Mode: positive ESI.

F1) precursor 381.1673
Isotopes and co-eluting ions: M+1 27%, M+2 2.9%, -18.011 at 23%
202.0783(2.5) = C16H10+•
281.9047(0.6)
324.1806(0.5)
381.1673(100.0) = C21H26NaO5+ (precursor)
Call: Ion formula probably C21H26NaO5+. This ion alone may not settle the call. Retention time: 926 s. CE 23.

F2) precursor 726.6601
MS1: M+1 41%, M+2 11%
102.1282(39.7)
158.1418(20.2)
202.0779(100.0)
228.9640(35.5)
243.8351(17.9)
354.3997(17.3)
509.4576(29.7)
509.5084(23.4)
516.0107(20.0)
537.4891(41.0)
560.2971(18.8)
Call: Ion formula C44H88NO6+; adduct and structure open. Retention time: 927 s. CE 23.

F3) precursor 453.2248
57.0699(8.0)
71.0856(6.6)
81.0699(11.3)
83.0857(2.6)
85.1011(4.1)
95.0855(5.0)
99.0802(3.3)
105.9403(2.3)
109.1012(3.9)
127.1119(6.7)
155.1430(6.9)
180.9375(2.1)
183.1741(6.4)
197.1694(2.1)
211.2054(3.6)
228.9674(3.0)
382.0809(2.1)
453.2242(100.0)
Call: Ranked ion formulas (unconfirmed): C25H34NaO6+, score 0.34. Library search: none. The spectrum may be mixed. Retention time: 929 s. CE 23.

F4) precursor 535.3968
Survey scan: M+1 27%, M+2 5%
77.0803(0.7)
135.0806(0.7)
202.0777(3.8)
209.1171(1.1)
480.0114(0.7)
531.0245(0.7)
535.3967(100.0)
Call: Ion formula probably C30H56NaO6+. This ion alone may not settle the call. Retention time: 927 s. CE 23.

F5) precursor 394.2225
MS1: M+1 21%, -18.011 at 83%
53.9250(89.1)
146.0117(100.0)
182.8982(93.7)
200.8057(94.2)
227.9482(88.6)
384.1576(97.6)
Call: Ion formula probably C21H32NO6+. This scan alone may not settle the call. Retention time: 930 s. CE 23.

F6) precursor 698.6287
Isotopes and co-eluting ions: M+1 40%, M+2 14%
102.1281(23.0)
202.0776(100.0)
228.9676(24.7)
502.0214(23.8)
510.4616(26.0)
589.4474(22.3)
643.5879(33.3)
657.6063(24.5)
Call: Ion formula C42H84NO6+; adduct and structure open. This scan alone may not settle the call. Retention time: 927 s. CE 23.

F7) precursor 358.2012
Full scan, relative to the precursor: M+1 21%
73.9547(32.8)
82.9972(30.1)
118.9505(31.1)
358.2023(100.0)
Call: Ion formula probably C21H28NO4+. This scan alone may not settle the call. Retention time: 929 s. CE 23.

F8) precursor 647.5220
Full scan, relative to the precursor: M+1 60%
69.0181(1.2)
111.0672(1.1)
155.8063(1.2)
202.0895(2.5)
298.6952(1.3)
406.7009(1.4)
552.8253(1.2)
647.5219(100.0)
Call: Ion formula C38H72NaO6+; adduct and structure open. This ion alone may not settle the call. Retention time: 929 s. CE 23.

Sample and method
Sample origin: Homo sapiens
MS platform: Thermo Orbitrap Exploris 240
Preparation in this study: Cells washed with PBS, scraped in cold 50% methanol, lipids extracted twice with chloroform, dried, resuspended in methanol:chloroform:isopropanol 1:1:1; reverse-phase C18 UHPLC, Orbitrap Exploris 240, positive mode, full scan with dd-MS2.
Material: cultured fibroblast cells
Strain: HFF-hTERT fibroblasts
Treatment: HCMV infection (TB40/E-GFP)
Time: 72 hours post infection
Data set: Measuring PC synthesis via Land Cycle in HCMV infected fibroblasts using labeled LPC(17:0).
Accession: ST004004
